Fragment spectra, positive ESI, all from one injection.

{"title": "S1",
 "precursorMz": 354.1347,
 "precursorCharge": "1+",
 "peaks": [[83.9157,2],[84.0810,8,"C5H10N+"],[95.0791,2],[125.9533,2],[126.1011,2],[164.0696,2],[169.9031,2],[194.0789,8,"C8H13NNaO3+"],[195.0828,3],[230.0827,14,"C8H17NNaO3S+"],[237.0552,4,"C10H14NaO3S+"],[243.2452,3],[254.0811,10,"C10H17NNaO3S+"],[336.1243,25,"C15H23NNaO4S+"],[354.1353,100,"C15H25NNaO5S+ (precursor)"]]}
Best ion formula, uncertain: C15H25NNaO5S+. This ion alone may not settle the call. It comes off at 1.9 min.

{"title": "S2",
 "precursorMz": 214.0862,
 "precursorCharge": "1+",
 "peaks": [[53.0392,3],[68.0833,3],[70.0657,4],[84.0810,5],[84.9600,8],[88.0759,7],[129.0861,3],[141.0006,15],[149.9406,16],[154.0653,35,"C11H8N+"],[158.9281,5],[167.0730,5],[168.0809,100,"C12H10N+"],[169.0754,5],[176.9388,8],[214.0874,18,"C13H12NO2+ (precursor)"]]}
C13H12NO2+; most likely C13H11NO2 as [M+H]+. No structure assigned. It comes off at 1.9 min.

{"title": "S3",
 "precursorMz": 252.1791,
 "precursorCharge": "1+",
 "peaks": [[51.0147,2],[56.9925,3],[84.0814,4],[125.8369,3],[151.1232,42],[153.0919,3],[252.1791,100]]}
By mass alone: 84.0814 C5H10N+. It comes off at 2.0 min.

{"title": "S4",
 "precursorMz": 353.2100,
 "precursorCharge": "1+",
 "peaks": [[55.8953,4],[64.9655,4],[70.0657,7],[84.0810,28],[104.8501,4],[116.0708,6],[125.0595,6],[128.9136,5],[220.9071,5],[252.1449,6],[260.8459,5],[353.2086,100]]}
By mass alone: 116.0708 C5H10NO2+, 84.0810 C5H10N+, 70.0657 C4H8N+. Often a marker: 84.0810 (lysine or pipecolate immonium), 70.0657 (proline immonium); isomers are possible. It comes off at 2.1 min.

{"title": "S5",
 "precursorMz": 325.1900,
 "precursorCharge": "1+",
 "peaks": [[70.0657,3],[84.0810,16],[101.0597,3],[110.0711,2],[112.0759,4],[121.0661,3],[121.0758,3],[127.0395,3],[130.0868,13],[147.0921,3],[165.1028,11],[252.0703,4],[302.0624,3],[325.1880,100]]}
Formula candidates: C20H25N2O2+ (score 0.50, explains 69%). Under C20H25N2O2+: main product ions: 165.1028 C9H13N2O+, 147.0921 C9H11N2+, 130.0868 C6H12NO2+, 121.0758 C7H9N2+, 112.0759 C6H10NO+, 101.0597 C5H9O2+, 84.0810 C5H10N+, 70.0657 C4H8N+. It comes off at 2.2 min.

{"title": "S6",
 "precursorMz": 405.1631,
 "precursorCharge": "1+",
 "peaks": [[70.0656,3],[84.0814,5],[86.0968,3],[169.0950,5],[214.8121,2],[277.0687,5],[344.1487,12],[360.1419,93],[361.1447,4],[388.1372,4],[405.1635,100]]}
Formula candidates: C24H25N2O2S+ (score 0.63, explains 80%); C18H26N2NaO7+ (score 0.26, explains 88%). If right, neutral C24H24N2O2S, [M+H]+. Under C24H25N2O2S+: main product ions: 388.1372 C24H22NO2S+, 360.1419 C23H22NOS+, 344.1487 C23H22NS+, 277.0687 C18H13OS+, 84.0814 C5H10N+. Mass differences fit CH3NO to 360.1419. It comes off at 2.2 min.

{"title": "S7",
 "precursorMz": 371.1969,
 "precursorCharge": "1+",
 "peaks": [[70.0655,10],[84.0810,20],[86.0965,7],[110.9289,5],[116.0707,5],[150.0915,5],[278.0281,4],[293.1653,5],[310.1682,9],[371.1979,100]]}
Formula candidates: C21H27N2O4+ (score 0.55, explains 82%). If right, neutral C21H26N2O4, [M+H]+. Under C21H27N2O4+: main product ions: 293.1653 C19H21N2O+, 150.0915 C9H12NO+, 116.0707 C5H10NO2+, 86.0965 C5H12N+, 84.0810 C5H10N+, 70.0655 C4H8N+. It comes off at 2.3 min.

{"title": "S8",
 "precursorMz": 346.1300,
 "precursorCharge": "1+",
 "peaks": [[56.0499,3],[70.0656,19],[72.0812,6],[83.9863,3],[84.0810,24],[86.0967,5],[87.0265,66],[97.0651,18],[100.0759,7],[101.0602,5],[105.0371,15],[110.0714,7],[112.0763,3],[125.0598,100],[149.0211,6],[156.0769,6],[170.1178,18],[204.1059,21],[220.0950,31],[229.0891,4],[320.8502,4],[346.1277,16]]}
By mass alone: 156.0769 C6H10N3O2+, 100.0759 C5H10NO+, 97.0651 C6H9O+, 86.0967 C5H12N+, 84.0810 C5H10N+, 72.0812 C4H10N+, 70.0656 C4H8N+. Often a marker: 84.0810 (lysine or pipecolate immonium), 70.0656 (proline immonium); isomers are possible. It comes off at 2.3 min.

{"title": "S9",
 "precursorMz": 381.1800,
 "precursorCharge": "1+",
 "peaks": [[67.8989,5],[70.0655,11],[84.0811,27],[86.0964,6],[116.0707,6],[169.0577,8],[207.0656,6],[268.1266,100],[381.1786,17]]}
By mass alone: 116.0707 C5H10NO2+, 86.0964 C5H12N+, 84.0811 C5H10N+, 70.0655 C4H8N+. Often a marker: 84.0811 (lysine or pipecolate immonium); isomers are possible. It comes off at 2.3 min.

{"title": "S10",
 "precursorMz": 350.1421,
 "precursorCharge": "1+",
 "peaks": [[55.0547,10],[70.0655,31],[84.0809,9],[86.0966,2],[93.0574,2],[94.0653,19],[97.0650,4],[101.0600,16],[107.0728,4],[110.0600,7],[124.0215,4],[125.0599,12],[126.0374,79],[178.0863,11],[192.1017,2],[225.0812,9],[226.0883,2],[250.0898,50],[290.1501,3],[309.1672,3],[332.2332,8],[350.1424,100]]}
Formula candidates: C18H24NO4S+ (score 0.81, explains 90%). If right, neutral C18H23NO4S, [M+H]+. Under C18H24NO4S+: fragment formulas: 250.0898 C13H16NO2S+, 178.0863 C10H12NO2+, 126.0374 C6H8NS+, 125.0599 C7H9O2+, 124.0215 C6H6NS+, 110.0600 C6H8NO+, 101.0600 C5H9O2+, 97.0650 C6H9O+, 94.0653 C6H8N+, 84.0809 C5H10N+, 70.0655 C4H8N+, 55.0547 C4H7+. It comes off at 2.3 min.

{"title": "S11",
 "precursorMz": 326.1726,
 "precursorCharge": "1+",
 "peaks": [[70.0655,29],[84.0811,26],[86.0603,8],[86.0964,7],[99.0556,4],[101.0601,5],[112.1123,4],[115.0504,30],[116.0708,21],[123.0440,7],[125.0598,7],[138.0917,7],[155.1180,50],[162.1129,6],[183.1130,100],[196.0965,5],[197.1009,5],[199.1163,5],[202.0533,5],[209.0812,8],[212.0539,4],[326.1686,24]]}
By mass alone: 162.1129 C7H16NO3+, 138.0917 C8H12NO+, 116.0708 C5H10NO2+, 115.0504 C4H7N2O2+, 86.0964 C5H12N+, 86.0603 C4H8NO+, 84.0811 C5H10N+, 70.0655 C4H8N+. Often a marker: 84.0811 (lysine or pipecolate immonium), 70.0655 (proline immonium); isomers are possible. It comes off at 2.3 min.

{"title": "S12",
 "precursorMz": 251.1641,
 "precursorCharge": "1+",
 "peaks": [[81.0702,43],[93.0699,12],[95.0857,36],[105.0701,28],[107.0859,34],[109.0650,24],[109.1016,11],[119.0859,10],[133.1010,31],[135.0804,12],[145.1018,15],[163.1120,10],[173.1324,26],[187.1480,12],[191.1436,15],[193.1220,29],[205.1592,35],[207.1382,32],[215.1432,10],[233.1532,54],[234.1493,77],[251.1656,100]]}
Mass differences fit H2O to 233.1532, CH2O2 to 205.1592, C2H4O2 to 191.1436, CH2O2 + H2O to 187.1480. By mass alone: 173.1324 C13H17+, 145.1018 C11H13+, 133.1010 C10H13+, 119.0859 C9H11+, 109.1016 C8H13+, 109.0650 C7H9O+, 107.0859 C8H11+, 105.0701 C8H9+, 95.0857 C7H11+, 93.0699 C7H9+, 81.0702 C6H9+. It comes off at 2.4 min.

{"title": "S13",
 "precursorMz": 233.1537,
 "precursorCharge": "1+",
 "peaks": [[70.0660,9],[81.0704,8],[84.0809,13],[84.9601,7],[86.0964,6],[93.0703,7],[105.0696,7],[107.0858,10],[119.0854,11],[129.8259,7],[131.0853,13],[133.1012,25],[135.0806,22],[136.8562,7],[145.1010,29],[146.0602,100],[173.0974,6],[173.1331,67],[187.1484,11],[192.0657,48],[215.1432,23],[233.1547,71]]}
Mass differences fit H2O to 215.1432, CH2O2 to 187.1484, C2H4O2 to 173.1331. By mass alone: 173.1331 C13H17+, 145.1010 C11H13+, 133.1012 C10H13+, 131.0853 C10H11+, 119.0854 C9H11+, 107.0858 C8H11+, 105.0696 C8H9+, 93.0703 C7H9+, 86.0964 C5H12N+, 84.0809 C5H10N+, 81.0704 C6H9+, 70.0660 C4H8N+. It comes off at 2.4 min.

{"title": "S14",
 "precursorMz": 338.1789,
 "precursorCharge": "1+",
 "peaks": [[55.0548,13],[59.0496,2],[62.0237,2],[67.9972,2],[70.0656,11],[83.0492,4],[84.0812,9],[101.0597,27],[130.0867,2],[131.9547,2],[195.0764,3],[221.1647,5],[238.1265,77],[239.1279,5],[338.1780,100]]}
Formula candidates: C18H28NO3S+ (score 0.38, explains 77%). By mass alone: 84.0812 C5H10N+, 70.0656 C4H8N+, 55.0548 C4H7+. It comes off at 2.4 min.

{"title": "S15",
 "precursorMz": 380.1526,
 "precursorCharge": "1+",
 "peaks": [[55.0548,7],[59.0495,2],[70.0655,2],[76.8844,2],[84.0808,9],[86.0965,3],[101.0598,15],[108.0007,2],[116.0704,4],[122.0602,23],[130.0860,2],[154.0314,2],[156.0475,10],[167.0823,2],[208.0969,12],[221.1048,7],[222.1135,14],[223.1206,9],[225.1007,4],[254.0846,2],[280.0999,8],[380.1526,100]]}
Formula candidates: C19H26NO5S+ (score 0.54, explains 92%). Under C19H26NO5S+: assigned ions: 280.0999 C14H18NO3S+, 254.0846 C12H16NO3S+, 222.1135 C12H16NO3+, 208.0969 C11H14NO3+, 156.0475 C7H10NOS+, 154.0314 C7H8NOS+, 130.0860 C6H12NO2+, 122.0602 C7H8NO+, 116.0704 C5H10NO2+, 101.0598 C5H9O2+, 86.0965 C5H12N+, 84.0808 C5H10N+, 70.0655 C4H8N+, 59.0495 C3H7O+, 55.0548 C4H7+. It comes off at 2.4 min.

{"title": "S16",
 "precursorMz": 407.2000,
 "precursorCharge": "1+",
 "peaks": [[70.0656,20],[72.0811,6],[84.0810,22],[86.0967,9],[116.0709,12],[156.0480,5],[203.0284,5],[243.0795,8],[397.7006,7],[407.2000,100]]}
Formula candidates: C21H31N2O4S+ (score 0.49, explains 91%). By mass alone: 116.0709 C5H10NO2+, 86.0967 C5H12N+, 84.0810 C5H10N+, 72.0811 C4H10N+, 70.0656 C4H8N+. Often a marker: 86.0967 (leucine or isoleucine immonium), 84.0810 (lysine or pipecolate immonium), 70.0656 (proline immonium); isomers are possible. It comes off at 2.5 min.

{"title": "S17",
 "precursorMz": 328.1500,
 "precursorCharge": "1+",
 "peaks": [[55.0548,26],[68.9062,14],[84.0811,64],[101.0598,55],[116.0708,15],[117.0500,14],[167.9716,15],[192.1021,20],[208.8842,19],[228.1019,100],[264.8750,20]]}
By mass alone: 116.0708 C5H10NO2+, 101.0598 C5H9O2+, 84.0811 C5H10N+, 55.0548 C4H7+. Often a marker: 84.0811 (lysine or pipecolate immonium); isomers are possible. It comes off at 2.5 min.

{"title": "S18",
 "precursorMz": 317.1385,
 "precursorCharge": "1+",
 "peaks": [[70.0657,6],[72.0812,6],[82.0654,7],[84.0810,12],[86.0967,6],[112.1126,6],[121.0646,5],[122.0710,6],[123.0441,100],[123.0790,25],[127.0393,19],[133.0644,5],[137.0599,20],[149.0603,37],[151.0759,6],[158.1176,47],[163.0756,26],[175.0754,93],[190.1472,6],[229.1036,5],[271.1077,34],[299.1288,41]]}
Formula candidates: C12H22N4O4P+ (score 0.38, explains 100%). Mass differences fit H2O to 299.1288. By mass alone: 127.0393 C6H7O3+, 122.0710 C6H8N3+, 112.1126 C7H14N+, 86.0967 C5H12N+, 84.0810 C5H10N+, 82.0654 C5H8N+, 72.0812 C4H10N+, 70.0657 C4H8N+. It comes off at 2.5 min.

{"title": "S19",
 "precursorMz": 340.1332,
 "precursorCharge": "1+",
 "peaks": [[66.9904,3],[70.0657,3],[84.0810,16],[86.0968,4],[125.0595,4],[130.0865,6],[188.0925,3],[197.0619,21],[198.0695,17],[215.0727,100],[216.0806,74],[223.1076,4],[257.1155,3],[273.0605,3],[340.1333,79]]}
Formula candidates: C15H22N3O4S+ (score 0.09, explains 93%). By mass alone: 130.0865 C6H12NO2+, 84.0810 C5H10N+. Often a marker: 84.0810 (lysine or pipecolate immonium); isomers are possible. It comes off at 2.6 min.

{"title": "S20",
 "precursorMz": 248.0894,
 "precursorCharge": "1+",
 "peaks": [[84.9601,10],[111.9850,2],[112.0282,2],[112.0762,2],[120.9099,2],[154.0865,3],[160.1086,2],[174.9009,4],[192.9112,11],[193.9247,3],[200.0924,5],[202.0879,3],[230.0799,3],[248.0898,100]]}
Composition C11H15NNaO4+; not identified further. This ion alone may not settle the call. It comes off at 2.6 min.

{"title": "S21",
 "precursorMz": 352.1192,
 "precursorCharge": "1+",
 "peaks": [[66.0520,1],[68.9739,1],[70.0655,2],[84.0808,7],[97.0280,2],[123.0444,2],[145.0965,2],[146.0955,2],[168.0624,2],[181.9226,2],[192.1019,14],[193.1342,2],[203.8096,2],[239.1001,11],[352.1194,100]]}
By mass alone: 145.0965 C6H13N2O2+, 123.0444 C7H7O2+, 84.0808 C5H10N+, 70.0655 C4H8N+. Often a marker: 84.0808 (lysine or pipecolate immonium), 70.0655 (proline immonium); isomers are possible. It comes off at 2.8 min.

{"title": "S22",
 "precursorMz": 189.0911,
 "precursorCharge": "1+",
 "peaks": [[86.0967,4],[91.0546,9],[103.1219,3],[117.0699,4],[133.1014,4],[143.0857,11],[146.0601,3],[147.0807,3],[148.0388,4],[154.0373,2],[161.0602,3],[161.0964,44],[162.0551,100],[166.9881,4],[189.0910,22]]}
Composition C12H13O2+; not identified further. Some main peaks are unassigned, so the spectrum may be mixed. It comes off at 2.8 min.

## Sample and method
Organism: Rattus norvegicus
Instrument: Q Exactive
Preparation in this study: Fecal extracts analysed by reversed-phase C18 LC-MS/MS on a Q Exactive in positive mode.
Sample metadata: treatment: control diet; material: feces
Project: ONR Primary - Rat - fecal
Tags: ONR, Stool, metabolomics, sleep, GNPS
Repository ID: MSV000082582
